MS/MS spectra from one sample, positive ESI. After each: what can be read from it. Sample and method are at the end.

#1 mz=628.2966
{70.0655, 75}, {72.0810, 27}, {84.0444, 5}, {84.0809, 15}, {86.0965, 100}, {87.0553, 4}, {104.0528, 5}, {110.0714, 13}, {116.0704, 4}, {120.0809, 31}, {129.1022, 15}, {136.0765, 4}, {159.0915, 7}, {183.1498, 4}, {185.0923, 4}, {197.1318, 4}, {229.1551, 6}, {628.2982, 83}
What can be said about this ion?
Small ions: 159.0915 C10H11N2+, 120.0809 C8H10N+, 110.0714 C5H8N3+, 86.0965 C5H12N+, 84.0809 C5H10N+, 84.0444 C4H6NO+, 72.0810 C4H10N+, 70.0655 C4H8N+. Commonly read as 120.0809 (phenylalanine immonium), 86.0965 (leucine or isoleucine immonium), 70.0655 (proline immonium), though other structures fit. Observed at 3.6 min.

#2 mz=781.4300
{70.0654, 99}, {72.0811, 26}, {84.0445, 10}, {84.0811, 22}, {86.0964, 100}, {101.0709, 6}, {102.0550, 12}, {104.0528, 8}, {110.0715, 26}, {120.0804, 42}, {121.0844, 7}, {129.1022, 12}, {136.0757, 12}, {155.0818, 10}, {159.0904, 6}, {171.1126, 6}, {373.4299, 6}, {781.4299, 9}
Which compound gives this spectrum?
Small ions: 155.0818 C7H11N2O2+, 136.0757 C8H10NO+, 120.0804 C8H10N+, 110.0715 C5H8N3+, 102.0550 C4H8NO2+, 101.0709 C4H9N2O+, 86.0964 C5H12N+, 84.0811 C5H10N+, 84.0445 C4H6NO+, 72.0811 C4H10N+, 70.0654 C4H8N+. Commonly read as 120.0804 (phenylalanine immonium), 110.0715 (histidine immonium), 86.0964 (leucine or isoleucine immonium), though other structures fit. Observed at 3.6 min.

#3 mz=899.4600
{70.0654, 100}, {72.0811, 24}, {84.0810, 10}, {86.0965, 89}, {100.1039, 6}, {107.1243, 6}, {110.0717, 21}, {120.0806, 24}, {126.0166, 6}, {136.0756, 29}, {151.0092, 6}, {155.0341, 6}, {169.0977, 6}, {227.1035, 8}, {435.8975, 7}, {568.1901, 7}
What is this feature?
Tentatively Spinorphin, CC(C)CC(N)C(=O)NC(C(=O)NC(C(=O)NC(Cc1ccc(O)cc1)C(=O)N1CCCC1C(=O)NC(Cc1c[nH]c2ccccc12)C(=O)NC(C(=O)O)C(C)O)C(C)C)C(C)C or a related isomer (C45H64N8O10, [M+Na]+). This ion alone may not settle the call. Observed at 3.6 min.
Annotated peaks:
- 169.0977 = C8H13N2O2+
- 155.0341 = C7H7O4+
- 136.0756 = C8H10NO+
- 120.0806 = C8H10N+
- 110.0717 = C5H8N3+
- 86.0965 = C5H12N+
- 84.0810 = C5H10N+
- 72.0811 = C4H10N+
- 70.0654 = C4H8N+

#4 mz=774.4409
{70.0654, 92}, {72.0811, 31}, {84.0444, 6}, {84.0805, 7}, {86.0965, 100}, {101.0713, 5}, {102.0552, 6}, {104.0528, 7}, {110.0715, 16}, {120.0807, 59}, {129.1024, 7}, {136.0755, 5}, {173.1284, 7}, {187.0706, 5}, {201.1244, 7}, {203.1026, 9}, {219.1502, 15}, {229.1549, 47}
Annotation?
Ion formula probably C38H60N7O10+. A better scan would help confirm this. Observed at 3.6 min.
Annotated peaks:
- 229.1549 = C11H21N2O3+
- 219.1502 = C13H19N2O+
- 203.1026 = C8H15N2O4+
- 201.1244 = C9H17N2O3+
- 187.0706 = C7H11N2O4+
- 173.1284 = C8H17N2O2+
- 136.0755 = C8H10NO+
- 120.0807 = C8H10N+
- 110.0715 = C5H8N3+
- 102.0552 = C4H8NO2+
- 101.0713 = C4H9N2O+
- 86.0965 = C5H12N+
- 84.0805 = C5H10N+
- 84.0444 = C4H6NO+
- 72.0811 = C4H10N+
- 70.0654 = C4H8N+

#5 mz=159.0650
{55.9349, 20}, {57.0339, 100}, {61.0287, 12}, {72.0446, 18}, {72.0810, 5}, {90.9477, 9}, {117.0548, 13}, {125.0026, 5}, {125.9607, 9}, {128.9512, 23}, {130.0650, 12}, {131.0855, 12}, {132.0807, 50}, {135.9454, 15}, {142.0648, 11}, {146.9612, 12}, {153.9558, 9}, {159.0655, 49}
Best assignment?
Ion formula probably C7H11O4+. Observed at 3.6 min.

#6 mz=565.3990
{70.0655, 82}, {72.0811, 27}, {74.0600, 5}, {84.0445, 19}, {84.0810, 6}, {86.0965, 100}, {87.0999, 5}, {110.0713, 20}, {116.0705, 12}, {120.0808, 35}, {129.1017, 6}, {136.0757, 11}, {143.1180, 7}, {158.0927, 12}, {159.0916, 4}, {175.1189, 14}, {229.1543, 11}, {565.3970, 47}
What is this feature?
Small ions: 158.0927 C6H12N3O2+, 143.1180 C7H15N2O+, 136.0757 C8H10NO+, 120.0808 C8H10N+, 116.0705 C5H10NO2+, 110.0713 C5H8N3+, 86.0965 C5H12N+, 84.0810 C5H10N+, 84.0445 C4H6NO+, 74.0600 C3H8NO+, 72.0811 C4H10N+, 70.0655 C4H8N+. Commonly read as 120.0808 (phenylalanine immonium), 110.0713 (histidine immonium), 86.0965 (leucine or isoleucine immonium), though other structures fit. Observed at 3.6 min.

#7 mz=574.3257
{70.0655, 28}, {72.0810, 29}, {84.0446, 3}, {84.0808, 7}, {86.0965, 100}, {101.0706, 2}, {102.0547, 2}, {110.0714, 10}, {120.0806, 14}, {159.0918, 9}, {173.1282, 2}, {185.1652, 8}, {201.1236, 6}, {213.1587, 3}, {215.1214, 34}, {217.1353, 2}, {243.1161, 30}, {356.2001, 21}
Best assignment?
Ion formula probably C26H48N5O7S+. Observed at 3.6 min.
Annotated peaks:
- 356.2001 = C17H30N3O3S+
- 215.1214 = C10H19N2OS+
- 201.1236 = C9H17N2O3+
- 185.1652 = C10H21N2O+
- 159.0918 = C10H11N2+
- 120.0806 = C8H10N+
- 110.0714 = C5H8N3+
- 86.0965 = C5H12N+
- 84.0808 = C5H10N+
- 72.0810 = C4H10N+
- 70.0655 = C4H8N+

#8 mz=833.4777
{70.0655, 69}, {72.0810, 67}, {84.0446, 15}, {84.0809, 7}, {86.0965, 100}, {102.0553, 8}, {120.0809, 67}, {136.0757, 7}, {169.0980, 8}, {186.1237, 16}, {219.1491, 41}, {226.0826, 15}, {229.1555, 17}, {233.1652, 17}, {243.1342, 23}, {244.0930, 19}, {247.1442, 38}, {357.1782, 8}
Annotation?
Likely formula C40H64N8O11 ([M+H]+, ion C40H65N8O11+). A better scan would help confirm this. Observed at 3.6 min.
Annotated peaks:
- 247.1442 = C14H19N2O2+
- 244.0930 = C9H14N3O5+
- 243.1342 = C11H19N2O4+
- 233.1652 = C14H21N2O+
- 229.1555 = C11H21N2O3+
- 226.0826 = C9H12N3O4+
- 219.1491 = C13H19N2O+
- 186.1237 = C8H16N3O2+
- 169.0980 = C8H13N2O2+
- 136.0757 = C8H10NO+
- 120.0809 = C8H10N+
- 102.0553 = C4H8NO2+
- 86.0965 = C5H12N+
- 84.0809 = C5H10N+
- 84.0446 = C4H6NO+
- 72.0810 = C4H10N+
- 70.0655 = C4H8N+

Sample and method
Species: Mus musculus
Instrument: Q Exactive
Study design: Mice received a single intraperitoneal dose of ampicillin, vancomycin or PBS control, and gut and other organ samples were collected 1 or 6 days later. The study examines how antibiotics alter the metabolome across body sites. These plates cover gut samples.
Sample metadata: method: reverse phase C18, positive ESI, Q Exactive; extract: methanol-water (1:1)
Title: ABX 3D Mouse Plates 1-16
